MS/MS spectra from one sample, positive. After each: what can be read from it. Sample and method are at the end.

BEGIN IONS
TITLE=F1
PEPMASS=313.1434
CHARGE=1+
57.0707 5 C4H9+
59.0500 4 C3H7O+
91.0549 100 C7H7+
149.0236 31 C8H5O3+ (C11H16O lost)
159.0208 12
191.0706 5 C11H11O3+ (C8H10O lost)
209.0813 7 C11H13O4+ (C8H8 lost)
215.0835 11
219.0787 2
275.1416 4
END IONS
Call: Likely Benzyl butyl phthalate, CCCCOC(=O)c1ccccc1C(=O)OCc1ccccc1 or a close isomer (C19H20O4, [M+H]+). Class: Benzene and substituted derivatives. (p = 0.83). Retention 10.9 min. Collision energy 27.5.
Possible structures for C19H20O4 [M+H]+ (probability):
  Benzyl butyl phthalate, CCCCOC(=O)c1ccccc1C(=O)OCc1ccccc1 (0.83)
  something else (0.17)

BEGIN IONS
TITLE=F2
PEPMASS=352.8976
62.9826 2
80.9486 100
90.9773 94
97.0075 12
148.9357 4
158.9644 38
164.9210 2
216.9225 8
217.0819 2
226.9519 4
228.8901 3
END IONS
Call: Reads as inorganic or metal-containing ion. (p = 0.80). Retention 11.0 min. Collision energy 27.5.

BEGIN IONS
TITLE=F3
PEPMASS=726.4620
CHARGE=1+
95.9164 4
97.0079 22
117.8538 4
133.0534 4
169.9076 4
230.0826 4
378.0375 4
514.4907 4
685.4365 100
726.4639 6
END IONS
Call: Ranked ion formulas (unconfirmed): C39H70NO7P2+, score 0.32. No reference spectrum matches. Retention 11.0 min. Collision energy 27.5.

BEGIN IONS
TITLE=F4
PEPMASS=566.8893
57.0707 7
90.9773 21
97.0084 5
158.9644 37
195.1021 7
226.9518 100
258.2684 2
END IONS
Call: Reads as inorganic or metal-containing ion. (p = 0.80). Retention 11.0 min. Collision energy 27.5.

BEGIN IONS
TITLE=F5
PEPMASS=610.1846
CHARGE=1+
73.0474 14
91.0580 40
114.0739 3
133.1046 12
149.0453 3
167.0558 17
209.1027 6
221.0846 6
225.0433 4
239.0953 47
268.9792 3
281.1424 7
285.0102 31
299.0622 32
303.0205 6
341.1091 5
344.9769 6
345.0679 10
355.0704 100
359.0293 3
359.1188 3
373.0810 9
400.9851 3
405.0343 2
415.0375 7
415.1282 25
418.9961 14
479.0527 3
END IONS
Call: Reads as siloxane background ion. (p = 0.95). Retention 11.0 min. Collision energy 27.5.

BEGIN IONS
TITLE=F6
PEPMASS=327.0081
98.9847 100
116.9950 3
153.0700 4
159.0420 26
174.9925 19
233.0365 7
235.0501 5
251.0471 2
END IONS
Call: Ion formula probably C9H19Cl3O4P+. Retention 11.0 min. Collision energy 27.5.

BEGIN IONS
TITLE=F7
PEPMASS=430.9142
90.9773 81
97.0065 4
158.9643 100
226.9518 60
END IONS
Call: Probably not a sample metabolite as such: salt cluster ion, C6H6O12Na7+. (p = 0.84). Retention 11.0 min. Collision energy 27.5.

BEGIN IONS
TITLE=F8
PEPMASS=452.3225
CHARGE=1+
57.0707 8 C4H9+
83.0861 5 C6H11+
85.1019 4 C6H13+
89.0604 93 C4H9O2+
97.0058 8
101.0965 8 C6H13O+
106.1267 4
107.0706 16 C4H11O3+
111.0445 10 C6H7O2+
124.8836 4
133.0862 52 C6H13O3+
145.1225 68 C8H17O2+
149.1174 17 C7H17O3+
151.0967 7 C6H15O4+
155.0705 61 C8H11O3+
157.0864 22 C8H13O3+
163.1331 100 C8H19O3+
173.0813 18 C8H13O4+
177.1122 6 C8H17O4+
217.1075 35 C10H17O5+
228.2207 5
231.0753 4
239.1492 29 C10H23O6+
248.8817 4
255.1595 19
261.1342 8
276.1352 4
317.1961 35
END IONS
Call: Likely Bis[2-(2-butoxyethoxy)ethyl] hexandioate, CCCCOCCOCCOC(=O)CCCCC(=O)OCCOCCOCCCC (C22H42O8, [M+NH4]+). (p = 0.72). Retention 11.0 min. Collision energy 27.5.
Possible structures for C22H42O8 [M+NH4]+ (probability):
  Bis[2-(2-butoxyethoxy)ethyl] hexandioate, CCCCOCCOCCOC(=O)CCCCC(=O)OCCOCCOCCCC (0.72)
  something else (0.28)

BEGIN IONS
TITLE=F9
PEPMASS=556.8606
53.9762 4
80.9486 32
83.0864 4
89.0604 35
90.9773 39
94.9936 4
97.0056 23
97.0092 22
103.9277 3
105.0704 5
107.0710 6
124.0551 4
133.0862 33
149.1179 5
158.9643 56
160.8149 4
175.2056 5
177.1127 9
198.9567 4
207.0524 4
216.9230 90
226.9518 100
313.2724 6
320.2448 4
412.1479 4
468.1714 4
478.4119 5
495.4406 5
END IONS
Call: Reads as inorganic or metal-containing ion. (p = 0.80). Retention 11.0 min. Collision energy 27.5.

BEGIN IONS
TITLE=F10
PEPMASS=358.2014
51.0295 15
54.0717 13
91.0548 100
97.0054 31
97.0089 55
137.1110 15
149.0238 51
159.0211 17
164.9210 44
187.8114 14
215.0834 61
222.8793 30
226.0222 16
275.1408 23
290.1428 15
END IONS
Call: Ion formula probably C21H28NO4+. A better scan would help confirm this. Some main peaks are unassigned, so the spectrum may be mixed. Retention 11.0 min. Collision energy 27.5.

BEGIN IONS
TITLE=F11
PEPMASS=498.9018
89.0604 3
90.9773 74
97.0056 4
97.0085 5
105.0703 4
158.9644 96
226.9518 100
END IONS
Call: Probably not a sample metabolite as such: salt cluster ion, C7H3O10F6Na6+. (p = 0.96). Retention 11.0 min. Collision energy 27.5.

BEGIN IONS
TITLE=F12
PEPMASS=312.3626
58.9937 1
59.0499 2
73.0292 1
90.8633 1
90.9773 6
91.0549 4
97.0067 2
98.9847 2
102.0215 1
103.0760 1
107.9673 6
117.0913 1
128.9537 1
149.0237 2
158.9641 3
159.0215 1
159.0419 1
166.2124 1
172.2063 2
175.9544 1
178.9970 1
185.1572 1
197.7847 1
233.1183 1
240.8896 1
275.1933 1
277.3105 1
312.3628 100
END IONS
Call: By mass alone: 172.2063 C11H26N+, 103.0760 C5H11O2+, 91.0549 C7H7+, 73.0292 C3H5O2+, 59.0499 C3H7O+. Commonly read as 91.0549 (benzyl or tropylium), though other structures fit. No confident formula. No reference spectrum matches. Retention 11.0 min. Collision energy 27.5.

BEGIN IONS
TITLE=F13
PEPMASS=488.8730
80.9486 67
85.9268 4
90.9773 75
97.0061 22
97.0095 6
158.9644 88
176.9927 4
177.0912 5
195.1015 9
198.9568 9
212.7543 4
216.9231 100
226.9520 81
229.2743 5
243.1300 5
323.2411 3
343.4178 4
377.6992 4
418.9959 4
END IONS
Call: Reads as inorganic or metal-containing ion. (p = 0.80). Retention 11.0 min. Collision energy 27.5.

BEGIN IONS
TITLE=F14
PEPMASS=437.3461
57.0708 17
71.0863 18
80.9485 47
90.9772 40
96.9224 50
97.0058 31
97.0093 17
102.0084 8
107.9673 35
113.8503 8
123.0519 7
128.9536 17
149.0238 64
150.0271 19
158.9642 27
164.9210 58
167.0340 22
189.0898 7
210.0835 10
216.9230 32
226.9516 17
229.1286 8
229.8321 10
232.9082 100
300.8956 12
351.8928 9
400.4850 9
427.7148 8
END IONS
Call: The ion is C26H46NO4+. The selected precursor is its M+1 isotope peak. Retention 11.1 min. Collision energy 27.5.

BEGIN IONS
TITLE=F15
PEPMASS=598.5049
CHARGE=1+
57.0707 18 C4H9+
67.0549 13 C5H7+
69.0706 9 C5H9+
71.0499 36 C4H7O+
71.0863 12 C5H11+
81.0705 26 C6H9+
83.0863 30 C6H11+
85.1017 9 C6H13+
89.0603 18
95.0861 32 C7H11+
97.0061 10
97.1016 14 C7H13+
109.1017 22 C8H13+
111.1175 8 C8H15+
121.1016 11 C9H13+
135.1170 17 C10H15+
165.1639 7 C12H21+
173.8433 6
183.1746 18 C12H23O+
237.2218 21 C16H29O+
307.2615 8
327.2532 71 C19H35O4+
353.2685 25 C21H37O4+
355.2842 14 C21H39O4+
381.3005 100 C23H41O4+
457.1833 7
493.4261 68 C31H57O4+ (C4H11NO2 lost)
516.3279 6
END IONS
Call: Ion formula probably C35H68NO6+. Retention 11.1 min. Collision energy 27.5.

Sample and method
Sample origin: Homo sapiens
Acquired on: Thermo Q Exactive Orbitrap
Study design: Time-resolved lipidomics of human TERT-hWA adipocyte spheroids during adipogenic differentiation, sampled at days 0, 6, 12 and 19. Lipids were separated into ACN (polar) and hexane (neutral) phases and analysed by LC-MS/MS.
Strain: TERT-hWA
Material: Adipocyte spheroids
Method: hexane phase; reversed phase C18; positive mode
Time: day 12
Treatment: adipogenic differentiation cocktail
Extract: hexane phase
Dataset: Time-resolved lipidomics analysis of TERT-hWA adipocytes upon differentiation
